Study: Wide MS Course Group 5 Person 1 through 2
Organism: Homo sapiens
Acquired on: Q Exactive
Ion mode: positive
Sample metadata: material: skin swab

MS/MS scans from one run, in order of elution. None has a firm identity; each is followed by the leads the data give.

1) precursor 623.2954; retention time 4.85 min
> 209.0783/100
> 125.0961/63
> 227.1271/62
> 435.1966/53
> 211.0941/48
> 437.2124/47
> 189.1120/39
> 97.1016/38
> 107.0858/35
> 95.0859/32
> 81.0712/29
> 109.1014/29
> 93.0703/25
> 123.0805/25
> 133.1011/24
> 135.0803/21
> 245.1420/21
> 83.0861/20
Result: Fragments with one fitting formula: 135.0803 C9H11O+, 133.1011 C10H13+, 125.0961 C8H13O+, 109.1014 C8H13+, 107.0858 C8H11+, 97.1016 C7H13+, 95.0859 C7H11+, 93.0703 C7H9+, 83.0861 C6H11+.

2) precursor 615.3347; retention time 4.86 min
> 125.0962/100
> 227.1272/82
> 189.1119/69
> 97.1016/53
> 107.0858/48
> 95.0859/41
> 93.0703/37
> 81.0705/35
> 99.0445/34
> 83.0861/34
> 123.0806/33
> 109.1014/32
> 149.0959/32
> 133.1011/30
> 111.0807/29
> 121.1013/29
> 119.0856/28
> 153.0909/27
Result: Tentative composition C29H52NaO12+. This ion alone may not settle the call.
Annotated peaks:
  81.0705 C6H9+
  83.0861 C6H11+
  93.0703 C7H9+
  95.0859 C7H11+
  97.1016 C7H13+
  99.0445 C5H7O2+
  107.0858 C8H11+
  109.1014 C8H13+
  111.0807 C7H11O+
  119.0856 C9H11+
  121.1013 C9H13+
  125.0962 C8H13O+
  133.1011 C10H13+
  149.0959 C10H13O+
  153.0909 C9H13O2+
  189.1119 C9H17O4+
  227.1272 C12H19O4+

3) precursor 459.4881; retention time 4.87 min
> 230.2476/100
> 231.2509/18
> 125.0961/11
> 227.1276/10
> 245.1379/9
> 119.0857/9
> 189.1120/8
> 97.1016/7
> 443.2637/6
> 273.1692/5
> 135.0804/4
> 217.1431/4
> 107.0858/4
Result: Tentative composition C28H63N2O2+. This scan alone may not settle the call.
Annotated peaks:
  97.1016 C7H13+
  125.0961 C8H13O+
  230.2476 C14H32NO+

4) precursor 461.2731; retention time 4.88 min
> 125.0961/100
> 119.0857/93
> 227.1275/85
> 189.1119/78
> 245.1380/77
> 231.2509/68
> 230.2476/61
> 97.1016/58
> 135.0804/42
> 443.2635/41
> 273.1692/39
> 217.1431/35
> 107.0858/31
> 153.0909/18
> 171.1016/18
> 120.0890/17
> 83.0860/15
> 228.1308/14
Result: Tentative composition C23H41O9+. This ion alone may not settle the call.
Annotated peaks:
  83.0860 C6H11+
  97.1016 C7H13+
  107.0858 C8H11+
  119.0857 C9H11+
  125.0961 C8H13O+
  135.0804 C9H11O+
  153.0909 C9H13O2+
  171.1016 C9H15O3+
  189.1119 C9H17O4+
  217.1431 C11H21O4+
  227.1275 C12H19O4+
  245.1380 C12H21O5+
  273.1692 C14H25O5+ (C9H16O4 lost)
  443.2635 C23H39O8+ (H2O lost)

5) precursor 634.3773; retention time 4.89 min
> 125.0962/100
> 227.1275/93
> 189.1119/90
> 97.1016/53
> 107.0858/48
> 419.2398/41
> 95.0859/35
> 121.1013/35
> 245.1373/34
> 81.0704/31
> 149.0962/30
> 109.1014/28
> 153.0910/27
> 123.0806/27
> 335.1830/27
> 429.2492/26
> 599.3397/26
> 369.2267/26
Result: Tentative composition C31H56NO12+.
Annotated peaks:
  81.0704 C6H9+
  95.0859 C7H11+
  97.1016 C7H13+
  107.0858 C8H11+
  109.1014 C8H13+
  121.1013 C9H13+
  125.0962 C8H13O+
  149.0962 C10H13O+
  153.0910 C9H13O2+
  189.1119 C9H17O4+
  227.1275 C12H19O4+
  245.1373 C12H21O5+
  369.2267 C20H33O6+
  429.2492 C22H37O8+

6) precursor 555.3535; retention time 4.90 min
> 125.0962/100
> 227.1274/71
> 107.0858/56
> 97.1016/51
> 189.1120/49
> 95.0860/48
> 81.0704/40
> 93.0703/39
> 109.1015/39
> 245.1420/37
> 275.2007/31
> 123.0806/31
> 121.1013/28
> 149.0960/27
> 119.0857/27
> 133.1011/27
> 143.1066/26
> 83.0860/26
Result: Tentative formulas, best first: C30H51O9+, score 0.76; C31H47N4O5+, score 0.10. Assuming C30H51O9+: peaks explained: 275.2007 C18H27O2+, 227.1274 C12H19O4+, 189.1120 C9H17O4+, 149.0960 C10H13O+, 143.1066 C8H15O2+, 133.1011 C10H13+, 125.0962 C8H13O+, 121.1013 C9H13+, 119.0857 C9H11+, 109.1015 C8H13+, 107.0858 C8H11+, 97.1016 C7H13+, 95.0860 C7H11+, 93.0703 C7H9+, 83.0860 C6H11+, 81.0704 C6H9+.

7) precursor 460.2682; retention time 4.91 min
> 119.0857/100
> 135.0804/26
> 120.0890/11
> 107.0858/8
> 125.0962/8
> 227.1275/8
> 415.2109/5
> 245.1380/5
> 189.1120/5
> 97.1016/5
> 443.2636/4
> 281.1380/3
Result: Tentative formulas, best first: C26H38NO6+, score 0.54. Assuming C26H38NO6+: assigned ions: 415.2109 C24H31O6+, 245.1380 C12H21O5+, 227.1275 C12H19O4+, 189.1120 C9H17O4+, 135.0804 C9H11O+, 125.0962 C8H13O+, 119.0857 C9H11+, 107.0858 C8H11+, 97.1016 C7H13+. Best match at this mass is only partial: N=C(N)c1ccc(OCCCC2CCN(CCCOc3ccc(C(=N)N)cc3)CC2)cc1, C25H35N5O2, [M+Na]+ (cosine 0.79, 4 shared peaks).

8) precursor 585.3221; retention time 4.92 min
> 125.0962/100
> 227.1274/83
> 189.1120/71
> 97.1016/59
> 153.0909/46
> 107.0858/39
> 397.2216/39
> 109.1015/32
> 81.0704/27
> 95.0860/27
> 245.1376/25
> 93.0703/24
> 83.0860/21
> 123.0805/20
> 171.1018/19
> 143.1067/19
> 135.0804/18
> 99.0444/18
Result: Fragments with one fitting formula: 171.1018 C9H15O3+, 143.1067 C8H15O2+, 135.0804 C9H11O+, 125.0962 C8H13O+, 109.1015 C8H13+, 107.0858 C8H11+, 99.0444 C5H7O2+, 97.1016 C7H13+, 95.0860 C7H11+, 93.0703 C7H9+, 83.0860 C6H11+, 81.0704 C6H9+. Tentative formulas, best first: C37H45O6+, score 0.24; C28H50NaO11+, score 0.12.

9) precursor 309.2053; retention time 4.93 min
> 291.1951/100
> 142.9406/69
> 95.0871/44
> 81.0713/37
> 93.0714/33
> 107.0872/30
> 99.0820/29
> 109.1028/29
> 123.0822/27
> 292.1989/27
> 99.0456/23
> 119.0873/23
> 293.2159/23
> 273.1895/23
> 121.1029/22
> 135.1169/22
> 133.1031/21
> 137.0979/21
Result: Composition C18H29O4+; not identified further. This scan alone may not settle the call. Some main peaks are unassigned, so the spectrum may be mixed.

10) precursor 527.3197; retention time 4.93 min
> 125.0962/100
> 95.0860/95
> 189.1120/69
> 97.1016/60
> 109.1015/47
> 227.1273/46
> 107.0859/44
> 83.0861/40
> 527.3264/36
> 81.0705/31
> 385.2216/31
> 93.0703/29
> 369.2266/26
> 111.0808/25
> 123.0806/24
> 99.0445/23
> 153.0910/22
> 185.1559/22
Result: Fragments with one fitting formula: 125.0962 C8H13O+, 111.0808 C7H11O+, 109.1015 C8H13+, 107.0859 C8H11+, 99.0445 C5H7O2+, 97.1016 C7H13+, 95.0860 C7H11+, 93.0703 C7H9+, 83.0861 C6H11+, 81.0705 C6H9+. Tentative formulas, best first: C28H47O9+, score 0.39.

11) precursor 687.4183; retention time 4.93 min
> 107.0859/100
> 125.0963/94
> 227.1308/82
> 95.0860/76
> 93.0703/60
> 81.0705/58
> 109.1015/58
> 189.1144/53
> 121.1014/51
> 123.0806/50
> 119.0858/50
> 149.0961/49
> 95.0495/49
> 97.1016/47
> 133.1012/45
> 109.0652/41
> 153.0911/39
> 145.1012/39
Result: Fragments with one fitting formula: 149.0961 C10H13O+, 145.1012 C11H13+, 133.1012 C10H13+, 125.0963 C8H13O+, 121.1014 C9H13+, 119.0858 C9H11+, 109.1015 C8H13+, 109.0652 C7H9O+, 107.0859 C8H11+, 97.1016 C7H13+, 95.0860 C7H11+, 95.0495 C6H7O+, 93.0703 C7H9+, 81.0705 C6H9+.

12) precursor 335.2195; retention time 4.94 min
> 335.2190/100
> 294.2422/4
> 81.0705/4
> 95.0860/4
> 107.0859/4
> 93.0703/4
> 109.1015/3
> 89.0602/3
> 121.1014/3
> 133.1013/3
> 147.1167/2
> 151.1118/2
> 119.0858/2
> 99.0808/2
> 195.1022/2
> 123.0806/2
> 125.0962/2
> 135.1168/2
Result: Composition C18H32NaO4+; not identified further.
Annotated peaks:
  81.0705 C6H9+
  93.0703 C7H9+
  95.0860 C7H11+
  99.0808 C6H11O+
  107.0859 C8H11+
  109.1015 C8H13+
  119.0858 C9H11+
  121.1014 C9H13+
  125.0962 C8H13O+
  133.1013 C10H13+
  135.1168 C10H15+
  147.1167 C11H15+ (C7H17NaO4 lost)
  151.1118 C10H15O+ (C8H17NaO3 lost)
  195.1022 C11H15O3+ (C7H17NaO lost)
  335.2190 precursor

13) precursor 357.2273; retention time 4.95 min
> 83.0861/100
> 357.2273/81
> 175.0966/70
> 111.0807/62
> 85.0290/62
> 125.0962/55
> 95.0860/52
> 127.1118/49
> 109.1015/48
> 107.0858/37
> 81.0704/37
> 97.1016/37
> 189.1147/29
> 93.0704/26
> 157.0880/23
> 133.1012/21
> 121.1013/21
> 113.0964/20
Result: Tentative formulas, best first: C19H33O6+, score 0.80. The first would be C19H32O6 as [M+H]+. Assuming C19H33O6+: assigned ions: 175.0966 C8H15O4+, 133.1012 C10H13+, 127.1118 C8H15O+, 125.0962 C8H13O+, 121.1013 C9H13+, 113.0964 C7H13O+, 111.0807 C7H11O+, 109.1015 C8H13+, 107.0858 C8H11+, 97.1016 C7H13+, 95.0860 C7H11+, 93.0704 C7H9+, 85.0290 C4H5O2+, 83.0861 C6H11+, 81.0704 C6H9+.

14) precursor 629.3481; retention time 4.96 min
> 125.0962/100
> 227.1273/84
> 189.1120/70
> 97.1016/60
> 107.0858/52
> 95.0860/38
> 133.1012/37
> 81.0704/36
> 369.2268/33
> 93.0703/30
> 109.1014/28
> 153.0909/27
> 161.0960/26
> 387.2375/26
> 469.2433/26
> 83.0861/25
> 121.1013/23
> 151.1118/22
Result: Fragments with one fitting formula: 151.1118 C10H15O+, 133.1012 C10H13+, 125.0962 C8H13O+, 121.1013 C9H13+, 109.1014 C8H13+, 107.0858 C8H11+, 97.1016 C7H13+, 95.0860 C7H11+, 93.0703 C7H9+, 83.0861 C6H11+, 81.0704 C6H9+.

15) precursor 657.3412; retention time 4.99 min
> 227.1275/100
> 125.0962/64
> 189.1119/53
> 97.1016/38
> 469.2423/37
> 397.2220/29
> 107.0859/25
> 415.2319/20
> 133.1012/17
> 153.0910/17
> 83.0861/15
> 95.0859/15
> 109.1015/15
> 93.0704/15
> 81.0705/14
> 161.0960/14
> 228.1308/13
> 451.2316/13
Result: Fragments with one fitting formula: 133.1012 C10H13+, 125.0962 C8H13O+, 109.1015 C8H13+, 107.0859 C8H11+, 97.1016 C7H13+, 95.0859 C7H11+, 93.0704 C7H9+, 83.0861 C6H11+, 81.0705 C6H9+.

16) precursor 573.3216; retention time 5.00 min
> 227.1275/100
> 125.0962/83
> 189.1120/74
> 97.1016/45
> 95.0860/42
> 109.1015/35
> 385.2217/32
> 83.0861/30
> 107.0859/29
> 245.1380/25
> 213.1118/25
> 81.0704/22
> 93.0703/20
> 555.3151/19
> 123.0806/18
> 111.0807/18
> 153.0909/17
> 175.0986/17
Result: Fragments with one fitting formula: 125.0962 C8H13O+, 111.0807 C7H11O+, 109.1015 C8H13+, 107.0859 C8H11+, 97.1016 C7H13+, 95.0860 C7H11+, 93.0703 C7H9+, 83.0861 C6H11+, 81.0704 C6H9+. Tentative formulas, best first: C24H49N2O13+, score 0.09.

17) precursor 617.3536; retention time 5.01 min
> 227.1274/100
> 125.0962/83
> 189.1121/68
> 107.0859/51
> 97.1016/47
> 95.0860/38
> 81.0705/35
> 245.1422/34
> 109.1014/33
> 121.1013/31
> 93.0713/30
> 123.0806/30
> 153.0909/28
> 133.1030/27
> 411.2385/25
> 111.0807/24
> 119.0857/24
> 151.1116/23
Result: Tentative composition C31H53O12+.
Annotated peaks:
  81.0705 C6H9+
  95.0860 C7H11+
  97.1016 C7H13+
  107.0859 C8H11+
  109.1014 C8H13+
  111.0807 C7H11O+
  119.0857 C9H11+
  121.1013 C9H13+
  125.0962 C8H13O+
  151.1116 C10H15O+
  153.0909 C9H13O2+
  189.1121 C9H17O4+
  227.1274 C12H19O4+
  411.2385 C22H35O7+

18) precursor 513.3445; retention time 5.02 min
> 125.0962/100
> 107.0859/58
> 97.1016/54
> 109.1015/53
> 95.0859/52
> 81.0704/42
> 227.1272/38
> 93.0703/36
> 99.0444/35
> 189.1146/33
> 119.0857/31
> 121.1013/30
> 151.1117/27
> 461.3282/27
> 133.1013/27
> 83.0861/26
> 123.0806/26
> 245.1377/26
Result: Fragments with one fitting formula: 151.1117 C10H15O+, 133.1013 C10H13+, 125.0962 C8H13O+, 121.1013 C9H13+, 119.0857 C9H11+, 109.1015 C8H13+, 107.0859 C8H11+, 99.0444 C5H7O2+, 97.1016 C7H13+, 95.0859 C7H11+, 93.0703 C7H9+, 83.0861 C6H11+, 81.0704 C6H9+.

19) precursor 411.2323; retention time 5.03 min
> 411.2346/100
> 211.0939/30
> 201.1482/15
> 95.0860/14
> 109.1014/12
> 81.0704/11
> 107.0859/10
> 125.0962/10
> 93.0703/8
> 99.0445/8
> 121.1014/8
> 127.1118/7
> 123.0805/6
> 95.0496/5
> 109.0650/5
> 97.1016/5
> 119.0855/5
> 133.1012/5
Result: Fragments with one fitting formula: 133.1012 C10H13+, 127.1118 C8H15O+, 125.0962 C8H13O+, 121.1014 C9H13+, 119.0855 C9H11+, 109.1014 C8H13+, 109.0650 C7H9O+, 107.0859 C8H11+, 99.0445 C5H7O2+, 97.1016 C7H13+, 95.0860 C7H11+, 95.0496 C6H7O+, 93.0703 C7H9+, 81.0704 C6H9+.

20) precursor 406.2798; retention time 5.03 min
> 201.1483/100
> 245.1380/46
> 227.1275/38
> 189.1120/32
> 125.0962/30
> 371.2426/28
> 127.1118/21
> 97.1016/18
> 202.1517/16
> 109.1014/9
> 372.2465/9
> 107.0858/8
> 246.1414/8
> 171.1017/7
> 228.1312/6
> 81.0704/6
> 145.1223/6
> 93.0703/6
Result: Tentative composition C20H40NO7+.
Annotated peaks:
  81.0704 C6H9+
  93.0703 C7H9+
  97.1016 C7H13+
  107.0858 C8H11+
  109.1014 C8H13+
  125.0962 C8H13O+
  127.1118 C8H15O+
  145.1223 C8H17O2+
  171.1017 C9H15O3+
  189.1120 C9H17O4+
  201.1483 C11H21O3+
  245.1380 C12H21O5+ (C8H19NO2 lost)
  371.2426 C20H35O6+ (H2O + NH3 lost)

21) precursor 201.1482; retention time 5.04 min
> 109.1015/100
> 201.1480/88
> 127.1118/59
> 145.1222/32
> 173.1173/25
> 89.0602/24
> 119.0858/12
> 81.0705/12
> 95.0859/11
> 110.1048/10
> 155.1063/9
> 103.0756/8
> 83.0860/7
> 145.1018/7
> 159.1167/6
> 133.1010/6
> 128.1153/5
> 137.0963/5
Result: Ion C11H21O3+, likely [M+H]+ of C11H20O3; structure open.
Annotated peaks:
  81.0705 C6H9+ (C5H12O3 lost)
  83.0860 C6H11+ (C5H10O3 lost)
  95.0859 C7H11+ (C4H10O3 lost)
  103.0756 C5H11O2+ (C6H10O lost)
  109.1015 C8H13+ (C3H8O3 lost)
  119.0858 C9H11+ (C2H10O3 lost)
  127.1118 C8H15O+ (C3H6O2 lost)
  133.1010 C10H13+ (CH8O3 lost)
  137.0963 C9H13O+ (C2H8O2 lost)
  145.1222 C8H17O2+ (C3H4O lost)
  155.1063 C9H15O2+ (C2H6O lost)
  173.1173 C9H17O3+ (C2H4 lost)
  201.1480 precursor

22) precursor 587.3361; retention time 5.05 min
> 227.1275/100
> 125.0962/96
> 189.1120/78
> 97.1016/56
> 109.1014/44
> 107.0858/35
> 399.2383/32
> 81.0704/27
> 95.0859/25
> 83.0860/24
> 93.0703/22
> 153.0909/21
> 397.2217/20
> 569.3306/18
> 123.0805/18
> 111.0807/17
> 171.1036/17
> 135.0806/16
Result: Fragments with one fitting formula: 135.0806 C9H11O+, 125.0962 C8H13O+, 111.0807 C7H11O+, 109.1014 C8H13+, 107.0858 C8H11+, 97.1016 C7H13+, 95.0859 C7H11+, 93.0703 C7H9+, 83.0860 C6H11+, 81.0704 C6H9+.

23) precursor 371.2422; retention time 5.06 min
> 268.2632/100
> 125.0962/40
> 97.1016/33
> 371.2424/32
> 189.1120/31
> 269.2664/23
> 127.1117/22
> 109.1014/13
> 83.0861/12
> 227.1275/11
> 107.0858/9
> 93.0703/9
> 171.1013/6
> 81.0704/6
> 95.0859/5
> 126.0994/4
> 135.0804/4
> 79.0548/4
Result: Ion C20H35O6+, likely [M+H]+ of C20H34O6; structure open.
Annotated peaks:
  81.0704 C6H9+
  83.0861 C6H11+
  93.0703 C7H9+
  95.0859 C7H11+
  97.1016 C7H13+
  107.0858 C8H11+
  109.1014 C8H13+
  125.0962 C8H13O+
  127.1117 C8H15O+
  171.1013 C9H15O3+
  189.1120 C9H17O4+ (C11H18O2 lost)
  227.1275 C12H19O4+ (C8H16O2 lost)
  371.2424 precursor

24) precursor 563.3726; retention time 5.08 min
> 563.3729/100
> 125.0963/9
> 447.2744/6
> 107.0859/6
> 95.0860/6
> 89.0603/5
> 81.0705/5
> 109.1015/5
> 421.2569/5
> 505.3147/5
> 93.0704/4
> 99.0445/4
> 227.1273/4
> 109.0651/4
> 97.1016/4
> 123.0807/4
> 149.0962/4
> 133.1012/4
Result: Fragments with one fitting formula: 149.0962 C10H13O+, 133.1012 C10H13+, 125.0963 C8H13O+, 109.1015 C8H13+, 109.0651 C7H9O+, 107.0859 C8H11+, 99.0445 C5H7O2+, 97.1016 C7H13+, 95.0860 C7H11+, 93.0704 C7H9+, 89.0603 C4H9O2+, 81.0705 C6H9+.

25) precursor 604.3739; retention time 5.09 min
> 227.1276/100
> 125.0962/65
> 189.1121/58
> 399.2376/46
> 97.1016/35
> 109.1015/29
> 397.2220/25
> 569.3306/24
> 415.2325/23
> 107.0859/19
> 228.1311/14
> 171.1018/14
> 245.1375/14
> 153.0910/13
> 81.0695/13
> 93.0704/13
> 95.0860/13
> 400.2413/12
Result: Fragments with one fitting formula: 171.1018 C9H15O3+, 125.0962 C8H13O+, 109.1015 C8H13+, 107.0859 C8H11+, 97.1016 C7H13+, 95.0860 C7H11+, 93.0704 C7H9+, 81.0695 C6H9+.
